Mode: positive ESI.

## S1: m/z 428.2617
133.0851:100[C6H13O3+] 89.0597:97[C4H9O2+] 102.0679:27 177.1115:21[C8H17O4+] 80.0552:19 233.0777:18 73.0288:16[C3H5O2+] 105.0345:14 124.0803:14 425.2527:12 149.0584:10[C9H9O2+] 146.0933:9 111.0739:9 90.0637:8 155.0978:8 258.0850:8 229.0464:8 425.7299:7 145.1018:7 201.1087:7 107.0704:6[C4H11O3+] 97.0654:6[C6H9O+] 251.1770:6 123.0794:6[C8H11O+] 87.0445:6[C4H7O2+] 234.0814:6 311.1978:6 159.1180:6
Result: Ion formula probably C22H38NO7+. This spectrum alone may not be enough to confirm it. Confidence 0.60. It comes off at 3.8 min.

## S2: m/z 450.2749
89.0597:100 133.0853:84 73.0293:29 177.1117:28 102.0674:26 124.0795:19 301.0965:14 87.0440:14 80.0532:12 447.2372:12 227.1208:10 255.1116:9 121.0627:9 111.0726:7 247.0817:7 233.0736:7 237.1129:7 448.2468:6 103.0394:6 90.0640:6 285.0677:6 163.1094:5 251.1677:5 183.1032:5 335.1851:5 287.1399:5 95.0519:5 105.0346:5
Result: Fragments with one fitting formula: 103.0394 C4H7O3+, 89.0597 C4H9O2+, 87.0440 C4H7O2+. It comes off at 3.8 min.

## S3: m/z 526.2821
428.3151:100[C27H42NO3+] 526.2819:51[precursor] 429.3180:36 382.3126:30 446.3243:21[C27H44NO4+] 253.1951:12[C19H25+] 133.0989:10 255.2100:8[C19H27+] 524.2878:8 351.1633:7 383.3118:7 159.1168:7[C12H15+] 157.1020:6 147.1170:6[C11H15+] 523.2939:6 430.3245:6 313.2143:6[C21H29O2+] 447.3265:6 143.0855:6[C11H11+] 153.0895:5[C9H13O2+] 295.2051:5[C21H27O+] 135.1175:5 297.2210:5[C21H29O+] 315.2281:5 393.2702:5 233.0784:5 213.1652:4 147.0797:4[C10H11O+]
Result: Ion formula probably C27H44NO7S+. Confidence 0.53. It comes off at 4.1 min.

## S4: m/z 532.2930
335.2363:100[C24H31O+] 133.0850:83[C6H13O3+] 126.0216:72[C2H8NO3S+] 353.2458:56[C24H33O2+] 460.2504:51[C26H38NO4S+] 89.0601:46[C4H9O2+] 177.1122:42[C8H17O4+] 478.2592:35[C26H40NO5S+] 227.1426:31[C16H19O+] 336.2428:29[C24H32O+•] 351.2320:28[C24H31O2+] 347.1674:25[C16H27O8+] 229.1547:20 458.2343:20 317.2286:19[C21H33S+] 333.2204:19[C24H29O+] 102.0683:19 199.1486:17 124.0809:17 461.2533:16 243.1748:16 121.0998:15[C9H13+] 197.1326:15[C15H17+] 211.1429:15 208.0650:14 354.2445:14[C20H36NO2S+] 371.2564:13[C24H35O3+] 159.1176:13
Result: Likely formula C26H45NO8S ([M+H]+, ion C26H46NO8S+). Likely class: Steroids and steroid derivatives. Confidence 0.88. It comes off at 4.0 min.
Chance of each structure for C26H45NO8S [M+H]+: CC(CCC(=O)NCCS(=O)(=O)O)C1CCC2C3C(O)CC4C(O)C(O)CCC4(C)C3CC(O)C12C (0.08) | CC(CCC(=O)NCCS(=O)(=O)O)C1CCC2(O)C3C(O)CC4CC(O)CC(O)C4(C)C3CCC12C (0.05) | CC(CCC(=O)NCCS(=O)(=O)O)C1CCC2C3C(O)C(O)C4CC(O)CCC4(C)C3CC(O)C12C (in silico) (0.03) | not listed (0.84)

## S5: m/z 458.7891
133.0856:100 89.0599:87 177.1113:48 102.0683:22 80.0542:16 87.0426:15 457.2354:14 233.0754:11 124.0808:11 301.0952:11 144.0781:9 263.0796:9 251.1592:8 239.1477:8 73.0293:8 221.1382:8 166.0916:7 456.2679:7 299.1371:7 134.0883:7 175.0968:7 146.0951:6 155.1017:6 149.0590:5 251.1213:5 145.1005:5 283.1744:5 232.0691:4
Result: Fragments with one fitting formula: 133.0856 C6H13O3+, 89.0599 C4H9O2+. It comes off at 3.8 min.

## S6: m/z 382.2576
382.2578:100[precursor] 290.2104:56[C18H28NO2+] 308.2204:10[C18H30NO3+] 291.2155:10 179.1295:6[C11H17NO+•] 262.2152:4[C17H28NO+] 309.2215:4 123.0436:3[C7H7O2+] 292.2175:2 233.1499:2
Result: Likely formula C21H35NO5 ([M+H]+, ion C21H36NO5+). Confidence 0.86. It comes off at 4.1 min.

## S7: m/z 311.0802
156.0763:100[C6H10N3O2+] 156.0108:42[C6H6NO2S+] 108.0439:38[C6H6NO+] 92.0494:22[C6H6N+] 311.0804:18[precursor] 245.1027:12[C12H13N4O2+] 154.0607:11[C6H8N3O2+] 218.0222:8[C6H8N3O4S+] 155.0679:8 173.0576:8 157.0790:7 230.0791:4
Result: Likely Sulfadimethoxine, COc1cc(NS(=O)(=O)c2ccc(N)cc2)nc(OC)n1 (C12H14N4O4S, [M+H]+). Confidence 0.79. It comes off at 3.9 min.
Chance of each structure for C12H14N4O4S [M+H]+: Sulfadimethoxine, COc1cc(NS(=O)(=O)c2ccc(N)cc2)nc(OC)n1 (0.79) | sulphamoprine, COc1cc(OC)nc(NS(=O)(=O)c2ccc(N)cc2)n1 (0.09) | Sulfadoxine, COc1ncnc(NS(=O)(=O)c2ccc(N)cc2)c1OC (0.05) | not listed (0.07)

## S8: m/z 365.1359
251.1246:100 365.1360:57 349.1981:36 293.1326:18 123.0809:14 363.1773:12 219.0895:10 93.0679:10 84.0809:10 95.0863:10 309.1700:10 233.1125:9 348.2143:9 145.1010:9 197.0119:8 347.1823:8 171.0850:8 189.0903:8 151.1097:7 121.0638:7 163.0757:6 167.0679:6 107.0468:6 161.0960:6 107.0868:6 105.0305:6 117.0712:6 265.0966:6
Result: Ion formula probably C20H22NaO5+. It comes off at 3.8 min.

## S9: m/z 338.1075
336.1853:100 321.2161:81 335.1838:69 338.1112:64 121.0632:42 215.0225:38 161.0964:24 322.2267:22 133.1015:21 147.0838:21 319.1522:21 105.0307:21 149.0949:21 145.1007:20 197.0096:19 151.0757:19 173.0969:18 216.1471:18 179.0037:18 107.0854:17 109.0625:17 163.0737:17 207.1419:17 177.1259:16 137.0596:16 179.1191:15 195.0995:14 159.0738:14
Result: Fragments with one fitting formula: 137.0596 C8H9O2+, 107.0854 C8H11+. It comes off at 3.9 min.

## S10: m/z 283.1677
107.0480:100[C7H7O+] 211.0754:28[C14H11O2+] 147.0801:13[C10H11O+] 108.0522:9 107.0843:9[C8H11+] 194.0694:9 159.1165:9[C12H15+] 165.0935:9 281.2232:8 197.0120:8 81.0665:8 95.0491:8[C6H7O+] 105.0698:8[C8H9+] 215.0231:8 135.0793:7[C9H11O+] 225.0916:7 121.0621:7 264.1935:7 147.1173:7 193.1181:7 133.0977:7 197.0609:7 183.0770:6 119.0850:6[C9H11+] 173.0957:6[C12H13O+] 173.1315:6[C13H17+] 111.0838:5 281.1366:5
Result: Ion formula probably C19H23O2+. Confidence 0.76. It comes off at 4.1 min.

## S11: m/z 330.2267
149.0590:100[C9H9O2+] 105.0333:26[C7H5O+] 109.1007:22[C8H13+] 330.2246:7[precursor] 127.1117:6[C8H15O+] 150.0638:5
Result: Ion formula probably C17H32NO5+. A better scan would help confirm this. Confidence 0.90. It comes off at 3.9 min.

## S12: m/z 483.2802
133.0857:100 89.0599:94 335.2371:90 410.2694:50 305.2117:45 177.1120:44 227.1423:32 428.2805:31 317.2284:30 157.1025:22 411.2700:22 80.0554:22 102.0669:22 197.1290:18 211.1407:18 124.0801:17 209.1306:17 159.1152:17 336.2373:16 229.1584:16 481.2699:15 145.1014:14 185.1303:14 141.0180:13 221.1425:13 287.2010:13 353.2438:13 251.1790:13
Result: Fragments with one fitting formula: 145.1014 C11H13+, 141.0180 C6H5O4+, 133.0857 C6H13O3+, 89.0599 C4H9O2+. It comes off at 3.9 min.

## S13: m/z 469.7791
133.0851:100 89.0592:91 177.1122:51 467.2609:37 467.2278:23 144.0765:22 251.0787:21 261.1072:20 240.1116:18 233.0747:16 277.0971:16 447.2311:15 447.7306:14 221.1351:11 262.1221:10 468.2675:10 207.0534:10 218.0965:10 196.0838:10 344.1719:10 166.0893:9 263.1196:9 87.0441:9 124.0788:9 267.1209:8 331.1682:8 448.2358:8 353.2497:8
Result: Fragments with one fitting formula: 89.0592 C4H9O2+, 87.0441 C4H7O2+. It comes off at 3.8 min.

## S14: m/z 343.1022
163.0744:100[C10H11O2+] 105.0330:84[C7H5O+] 181.0489:43[C9H9O4+] 121.0648:13[C8H9O+] 149.0607:12 106.0363:9 164.0776:9 95.0488:7[C6H7O+] 131.0478:6[C9H7O+] 107.0472:5 140.0452:5 215.0237:5 153.0531:5[C8H9O3+] 182.0547:5 225.1591:5 285.0667:4 283.0231:4
Result: Tentatively COc1cc(C(=O)OCC2OC(O)C(O)C(O)C2O)cc(OC)c1O or a related isomer (C15H20O10, [M+H-H2O]+). A better scan would help confirm this. Confidence 0.50. It comes off at 3.7 min.
Chance of each structure for C15H20O10 [M+H-H2O]+: COc1cc(C(=O)OCC2OC(O)C(O)C(O)C2O)cc(OC)c1O (0.24) | Benzoic acid + 1O, 2MeO, O-Hex, COc1cc(C(=O)OC2OC(CO)C(O)C(O)C2O)cc(OC)c1O (0.07) | COc1cc(C(=O)OC2C(O)OC(CO)C(O)C2O)cc(OC)c1O (0.04) | COc1cc(C(=O)OC2C(O)C(O)OC(CO)C2O)cc(OC)c1O (in silico) (0.03) | not listed (0.62)

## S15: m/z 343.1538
163.0747:100[C10H11O2+] 105.0337:91[C7H5O+] 121.0644:11[C8H9O+] 181.0484:7[C9H9O4+] 149.0946:6[C10H13O+] 163.1109:6[C11H15O+] 106.0359:6 107.0840:6 164.0782:6 225.1580:6 93.0694:5[C7H9+] 127.0756:5[C7H11O2+] 157.1024:4 139.1173:4 137.0584:4[C8H9O2+]
Result: Likely formula C20H22O5 ([M+H]+, ion C20H23O5+). Confidence 0.78. It comes off at 4.0 min.
Chance of each structure for C20H22O5 [M+H]+: Di(propylene glycol) dibenzoate, CC(COCC(C)OC(=O)c1ccccc1)OC(=O)c1ccccc1 (0.30) | 2-(2-benzoyloxypropoxy)propyl benzoate, CC(COC(=O)c1ccccc1)OCC(C)OC(=O)c1ccccc1 (0.16) | 3-(3-benzoyloxypropoxy)propyl benzoate, O=C(OCCCOCCCOC(=O)c1ccccc1)c1ccccc1 (0.12) | 2-(1-benzoyloxypropan-2-yloxy)propyl benzoate, CC(COC(=O)c1ccccc1)OC(C)COC(=O)c1ccccc1 (0.08) | not listed (0.34)

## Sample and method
Organism: Homo sapiens
Acquired on: maXis
Preparation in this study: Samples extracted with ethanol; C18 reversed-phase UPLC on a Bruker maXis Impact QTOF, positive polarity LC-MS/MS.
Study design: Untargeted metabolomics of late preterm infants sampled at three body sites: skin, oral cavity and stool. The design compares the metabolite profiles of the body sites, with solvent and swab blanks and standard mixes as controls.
Method: C18 RP-UPLC maXis Impact positive mode
Clinical group: healthy late preterm infant
Material: feces
Tags: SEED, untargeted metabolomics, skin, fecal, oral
